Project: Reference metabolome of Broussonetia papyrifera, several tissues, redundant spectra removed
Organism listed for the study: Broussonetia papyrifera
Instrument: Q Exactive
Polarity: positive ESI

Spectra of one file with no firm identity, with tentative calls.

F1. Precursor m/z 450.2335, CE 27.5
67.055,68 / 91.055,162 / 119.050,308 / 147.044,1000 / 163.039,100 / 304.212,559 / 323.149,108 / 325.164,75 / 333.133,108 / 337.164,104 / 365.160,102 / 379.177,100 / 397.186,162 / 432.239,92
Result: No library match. No confident formula. Small ions: 91.055 C7H7+.

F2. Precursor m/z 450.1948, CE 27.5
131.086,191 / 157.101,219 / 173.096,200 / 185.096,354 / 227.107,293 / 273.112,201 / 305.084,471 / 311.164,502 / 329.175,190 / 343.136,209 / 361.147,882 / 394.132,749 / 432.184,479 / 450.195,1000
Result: Ion formula probably C23H32NO6S+. Estimated probability 0.57.
Peak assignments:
  131.086: C10H11+
  157.101: C12H13+
  173.096: C12H13O+
  185.096: C13H13O+
  227.107: C15H15O2+
  273.112: C16H17O4+
  305.084: C16H17O4S+
  311.164: C20H23O3+
  329.175: C20H25O4+
  343.136: C20H23O3S+
  361.147: C20H25O4S+ (C3H7NO2 lost)
  394.132: C19H24NO6S+ (C4H8 lost)
  432.184: C23H30NO5S+ (H2O lost)
  450.195: C23H32NO6S+ (precursor)

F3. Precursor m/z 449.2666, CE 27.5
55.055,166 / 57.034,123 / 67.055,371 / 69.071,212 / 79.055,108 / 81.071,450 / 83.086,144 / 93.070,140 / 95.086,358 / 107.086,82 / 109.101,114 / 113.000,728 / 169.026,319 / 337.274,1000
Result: Likely formula C22H41O7P ([M+H]+, ion C22H42O7P+). Estimated probability 0.88.
Structure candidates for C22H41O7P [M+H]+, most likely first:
  CCCCCC=CCC=CCCCCCCCC(=O)OCC(O)COP(=O)(O)OC (0.50)
  CCCCCC=CCC=CCCCCCCCC(=O)OC(CO)COP(=O)(O)OC (in silico) (0.04)
  not listed (0.46)
Peak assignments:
  55.055: C4H7+
  57.034: C3H5O+
  67.055: C5H7+
  69.071: C5H9+
  79.055: C6H7+
  81.071: C6H9+
  83.086: C6H11+
  93.070: C7H9+
  95.086: C7H11+
  107.086: C8H11+
  109.101: C8H13+
  113.000: CH6O4P+
  169.026: C4H10O5P+
  337.274: C21H37O3+

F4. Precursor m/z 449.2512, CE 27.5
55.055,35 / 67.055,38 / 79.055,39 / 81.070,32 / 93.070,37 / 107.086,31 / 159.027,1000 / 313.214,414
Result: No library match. Tentative formulas, best first: C23H38NaO7+, score 0.28.

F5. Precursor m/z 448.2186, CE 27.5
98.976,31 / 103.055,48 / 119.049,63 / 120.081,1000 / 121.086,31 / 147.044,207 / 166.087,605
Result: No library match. Tentative formulas, best first: C20H34NO10+, score 0.48. Small ions: 120.081 C8H10N+.

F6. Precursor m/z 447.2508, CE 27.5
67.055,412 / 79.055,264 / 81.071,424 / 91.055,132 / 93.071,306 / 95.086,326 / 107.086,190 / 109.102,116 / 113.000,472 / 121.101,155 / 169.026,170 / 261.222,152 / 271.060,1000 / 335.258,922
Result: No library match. No confident formula. Small ions: 121.101 C9H13+, 109.102 C8H13+, 107.086 C8H11+, 95.086 C7H11+, 93.071 C7H9+, 91.055 C7H7+, 81.071 C6H9+, 79.055 C6H7+.

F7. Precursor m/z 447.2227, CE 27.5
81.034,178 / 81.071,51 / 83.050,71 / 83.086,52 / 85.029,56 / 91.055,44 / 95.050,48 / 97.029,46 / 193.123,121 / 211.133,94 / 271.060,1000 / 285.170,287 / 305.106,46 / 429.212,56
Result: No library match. Tentative formulas, best first: C22H31N4O6+, score 0.10. Mass differences fit C6H10O5 to 285.170. Small ions: 85.029 C4H5O2+, 83.086 C6H11+, 83.050 C5H7O+, 81.071 C6H9+, 81.034 C5H5O+.

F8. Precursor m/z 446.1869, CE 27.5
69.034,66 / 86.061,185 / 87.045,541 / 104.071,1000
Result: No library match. Tentative formulas, best first: C16H32NO13+, score 0.84. Assuming C16H32NO13+: fragments: 87.045 C4H7O2+, 69.034 C4H5O+.

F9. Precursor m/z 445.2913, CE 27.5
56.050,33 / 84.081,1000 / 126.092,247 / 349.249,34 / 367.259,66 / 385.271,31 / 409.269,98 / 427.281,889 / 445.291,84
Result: Tentatively Broussonetine J, CC(=O)N1CCCCC1C(O)C(O)CCCCCCC1C(O)C(O)C(CO)N1C(C)=O or a related isomer (C22H40N2O7, [M+H]+). Estimated probability 0.50.
Structure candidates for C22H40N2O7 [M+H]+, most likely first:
  Broussonetine J, CC(=O)N1CCCCC1C(O)C(O)CCCCCCC1C(O)C(O)C(CO)N1C(C)=O (0.13)
  not listed (0.87)
Peak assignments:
  84.081: C5H10N+
  126.092: C7H12NO+
  367.259: C20H35N2O4+ (C2H6O3 lost)
  427.281: C22H39N2O6+ (H2O lost)
  445.291: C22H41N2O7+ (precursor)

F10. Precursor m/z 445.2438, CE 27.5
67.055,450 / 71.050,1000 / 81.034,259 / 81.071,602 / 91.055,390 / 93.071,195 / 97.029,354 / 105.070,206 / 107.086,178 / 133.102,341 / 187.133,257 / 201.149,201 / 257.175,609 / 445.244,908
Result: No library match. No confident formula. Small ions: 133.102 C10H13+, 107.086 C8H11+, 105.070 C8H9+, 97.029 C5H5O2+, 93.071 C7H9+, 91.055 C7H7+, 81.071 C6H9+, 81.034 C5H5O+.

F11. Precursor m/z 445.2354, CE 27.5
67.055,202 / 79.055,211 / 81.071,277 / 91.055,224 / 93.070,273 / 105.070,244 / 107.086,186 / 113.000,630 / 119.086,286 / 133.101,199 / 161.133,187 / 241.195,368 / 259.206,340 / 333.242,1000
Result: Likely formula C22H37O7P ([M+H]+, ion C22H38O7P+). Estimated probability 0.84.
Structure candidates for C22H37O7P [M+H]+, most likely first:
  CCC=CCC=CCC=CCC=CCCCCC(=O)OCC(O)COP(=O)(O)OC (in silico) (0.08)
  CCC=CCC=CCC=CCC=CCCCCC(=O)OC(CO)COP(=O)(O)OC (in silico) (0.03)
  not listed (0.89)
Peak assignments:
  67.055: C5H7+
  79.055: C6H7+
  81.071: C6H9+
  91.055: C7H7+
  93.070: C7H9+
  105.070: C8H9+
  107.086: C8H11+
  113.000: CH6O4P+
  119.086: C9H11+
  133.101: C10H13+
  161.133: C12H17+
  241.195: C18H25+
  259.206: C18H27O+

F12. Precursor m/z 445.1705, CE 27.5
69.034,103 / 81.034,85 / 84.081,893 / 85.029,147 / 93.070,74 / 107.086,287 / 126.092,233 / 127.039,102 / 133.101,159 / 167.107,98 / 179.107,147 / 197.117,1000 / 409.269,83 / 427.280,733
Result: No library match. No confident formula. Small ions: 133.101 C10H13+, 127.039 C6H7O3+, 126.092 C7H12NO+, 107.086 C8H11+, 93.070 C7H9+, 85.029 C4H5O2+, 84.081 C5H10N+, 81.034 C5H5O+.

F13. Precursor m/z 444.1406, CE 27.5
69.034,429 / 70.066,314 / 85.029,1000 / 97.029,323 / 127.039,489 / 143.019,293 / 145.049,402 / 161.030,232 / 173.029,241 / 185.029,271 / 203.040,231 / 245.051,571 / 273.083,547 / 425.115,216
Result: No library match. No confident formula. Small ions: 127.039 C6H7O3+, 97.029 C5H5O2+, 85.029 C4H5O2+.

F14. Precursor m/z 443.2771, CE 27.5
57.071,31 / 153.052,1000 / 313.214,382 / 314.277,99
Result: Likely formula C25H40O5 ([M+Na]+, ion C25H40NaO5+). Estimated probability 0.78.
Peak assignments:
  153.052: C6H10NaO3+
  313.214: C19H30NaO2+

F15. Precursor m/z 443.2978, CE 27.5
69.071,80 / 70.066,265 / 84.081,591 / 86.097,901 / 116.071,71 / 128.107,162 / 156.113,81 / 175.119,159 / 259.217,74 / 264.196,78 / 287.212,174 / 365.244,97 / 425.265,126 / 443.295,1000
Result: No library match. Tentative formulas, best first: C20H39N6O5+, score 0.15. Small ions: 156.113 C7H14N3O+, 128.107 C7H14NO+, 116.071 C5H10NO2+, 86.097 C5H12N+, 84.081 C5H10N+.

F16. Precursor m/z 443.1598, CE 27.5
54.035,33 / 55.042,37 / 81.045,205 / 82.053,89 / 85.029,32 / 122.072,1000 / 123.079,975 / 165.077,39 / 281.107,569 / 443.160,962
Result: Ion formula probably C18H27N4O7S+. Estimated probability 0.67.
Structure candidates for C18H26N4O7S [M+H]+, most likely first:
  Cc1ncc(Cn2c(C)c(CCOC3OC(CO)C(O)C(O)C3O)sc2=O)c(N)n1 (in silico) (0.17)
  not listed (0.83)
Peak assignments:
  81.045: C4H5N2+
  122.072: C6H8N3+
  123.079: C6H9N3+•
  443.160: C18H27N4O7S+ (precursor)

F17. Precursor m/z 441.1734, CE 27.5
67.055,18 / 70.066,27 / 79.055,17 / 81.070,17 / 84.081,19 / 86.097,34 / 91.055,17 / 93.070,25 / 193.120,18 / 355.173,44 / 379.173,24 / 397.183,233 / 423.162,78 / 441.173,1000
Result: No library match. No confident formula. Small ions: 93.070 C7H9+, 91.055 C7H7+, 86.097 C5H12N+, 84.081 C5H10N+, 81.070 C6H9+, 79.055 C6H7+.

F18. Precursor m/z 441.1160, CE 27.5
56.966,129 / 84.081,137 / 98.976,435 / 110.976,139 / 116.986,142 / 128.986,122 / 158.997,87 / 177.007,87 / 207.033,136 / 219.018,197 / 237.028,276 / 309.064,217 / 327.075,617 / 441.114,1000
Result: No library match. No confident formula. Small ions: 84.081 C5H10N+.

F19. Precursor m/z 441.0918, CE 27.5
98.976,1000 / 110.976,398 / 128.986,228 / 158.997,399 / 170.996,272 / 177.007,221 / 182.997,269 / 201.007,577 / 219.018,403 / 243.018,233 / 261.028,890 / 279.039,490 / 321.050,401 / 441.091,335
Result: Likely metal adduct ion. Estimated probability 0.61.

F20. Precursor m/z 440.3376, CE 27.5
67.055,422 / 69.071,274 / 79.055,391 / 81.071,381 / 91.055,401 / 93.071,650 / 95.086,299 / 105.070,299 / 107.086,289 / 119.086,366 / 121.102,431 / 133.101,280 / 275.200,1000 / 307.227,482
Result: Ion formula probably C25H46NO5+. Estimated probability 0.57.
Peak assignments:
  67.055: C5H7+
  69.071: C5H9+
  79.055: C6H7+
  81.071: C6H9+
  91.055: C7H7+
  93.071: C7H9+
  95.086: C7H11+
  105.070: C8H9+
  107.086: C8H11+
  119.086: C9H11+
  121.102: C9H13+
  133.101: C10H13+

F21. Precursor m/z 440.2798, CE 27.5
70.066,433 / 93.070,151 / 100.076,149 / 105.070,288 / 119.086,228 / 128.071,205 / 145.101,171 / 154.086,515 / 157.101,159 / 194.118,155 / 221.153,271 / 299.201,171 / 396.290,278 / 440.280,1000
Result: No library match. No confident formula. Mass differences fit CO2 to 396.290. Small ions: 154.086 C8H12NO2+, 145.101 C11H13+, 128.071 C6H10NO2+, 119.086 C9H11+, 105.070 C8H9+, 100.076 C5H10NO+, 93.070 C7H9+.

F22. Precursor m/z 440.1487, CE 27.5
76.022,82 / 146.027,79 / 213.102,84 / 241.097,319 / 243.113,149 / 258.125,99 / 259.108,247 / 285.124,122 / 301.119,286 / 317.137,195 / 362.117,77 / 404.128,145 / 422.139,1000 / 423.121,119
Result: Likely formula C19H25N3O7S ([M+H]+, ion C19H26N3O7S+). Estimated probability 0.81.
Peak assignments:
  76.022: C2H6NS+
  146.027: C5H8NO2S+
  213.102: C13H13N2O+
  241.097: C14H13N2O2+
  243.113: C14H15N2O2+
  258.125: C14H16N3O2+
  259.108: C14H15N2O3+
  285.124: C16H17N2O3+
  301.119: C16H17N2O4+
  317.137: C16H19N3O4+•
  362.117: C17H20N3O4S+ (C2H6O3 lost)
  404.128: C19H22N3O5S+ (2 H2O lost)
  422.139: C19H24N3O6S+ (H2O lost)

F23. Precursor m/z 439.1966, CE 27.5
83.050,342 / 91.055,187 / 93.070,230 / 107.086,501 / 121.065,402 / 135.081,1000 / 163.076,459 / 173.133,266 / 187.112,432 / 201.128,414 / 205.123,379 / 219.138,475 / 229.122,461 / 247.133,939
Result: Ion formula probably C22H31O9+. Estimated probability 0.76.
Peak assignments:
  83.050: C5H7O+
  91.055: C7H7+
  93.070: C7H9+
  107.086: C8H11+
  121.065: C8H9O+
  135.081: C9H11O+
  163.076: C10H11O2+
  173.133: C13H17+
  187.112: C13H15O+
  201.128: C14H17O+
  205.123: C13H17O2+
  219.138: C14H19O2+
  229.122: C15H17O2+
  247.133: C15H19O3+

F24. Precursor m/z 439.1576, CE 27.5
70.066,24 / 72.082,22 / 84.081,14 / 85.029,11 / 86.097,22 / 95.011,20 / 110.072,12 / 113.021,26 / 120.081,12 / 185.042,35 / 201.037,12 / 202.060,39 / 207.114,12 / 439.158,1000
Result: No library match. No confident formula. Small ions: 120.081 C8H10N+, 110.072 C5H8N3+, 86.097 C5H12N+, 85.029 C4H5O2+, 84.081 C5H10N+.

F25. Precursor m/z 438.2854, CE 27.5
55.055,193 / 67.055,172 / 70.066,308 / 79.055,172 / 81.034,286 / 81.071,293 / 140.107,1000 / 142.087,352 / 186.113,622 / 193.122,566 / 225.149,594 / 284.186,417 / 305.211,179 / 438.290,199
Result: Ion formula probably C24H40NO6+. Estimated probability 0.79.
Peak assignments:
  55.055: C4H7+
  67.055: C5H7+
  70.066: C4H8N+
  79.055: C6H7+
  81.034: C5H5O+
  81.071: C6H9+
  140.107: C8H14NO+
  142.087: C7H12NO2+
  186.113: C9H16NO3+
  193.122: C12H17O2+
  225.149: C13H21O3+
  284.186: C15H26NO4+
  305.211: C19H29O3+
  438.290: C24H40NO6+ (precursor)

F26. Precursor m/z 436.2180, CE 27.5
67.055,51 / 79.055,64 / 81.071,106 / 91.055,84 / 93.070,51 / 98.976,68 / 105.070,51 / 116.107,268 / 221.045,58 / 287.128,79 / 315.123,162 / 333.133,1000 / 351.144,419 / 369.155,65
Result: Ion formula C19H34NO10+; adduct and structure open.

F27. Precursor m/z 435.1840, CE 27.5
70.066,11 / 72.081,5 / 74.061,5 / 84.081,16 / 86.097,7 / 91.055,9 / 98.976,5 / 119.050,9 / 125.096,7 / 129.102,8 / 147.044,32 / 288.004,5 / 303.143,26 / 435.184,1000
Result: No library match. No confident formula. Mass differences fit C5H8O4 to 303.143. Small ions: 125.096 C8H13O+, 86.097 C5H12N+, 84.081 C5H10N+, 74.061 C3H8NO+, 72.081 C4H10N+.

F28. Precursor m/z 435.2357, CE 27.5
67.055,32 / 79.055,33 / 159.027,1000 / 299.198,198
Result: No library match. Tentative formulas, best first: C22H36NaO7+, score 0.51. If right, neutral C22H36O7, [M+Na]+. Assuming C22H36NaO7+: fragment formulas: 299.198 C18H28NaO2+, 159.027 C4H8NaO5+.

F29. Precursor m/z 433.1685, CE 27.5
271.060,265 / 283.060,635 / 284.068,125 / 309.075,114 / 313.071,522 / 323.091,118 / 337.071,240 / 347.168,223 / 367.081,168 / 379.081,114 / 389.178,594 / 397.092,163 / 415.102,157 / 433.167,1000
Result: Ion formula probably C17H30NaO11+.
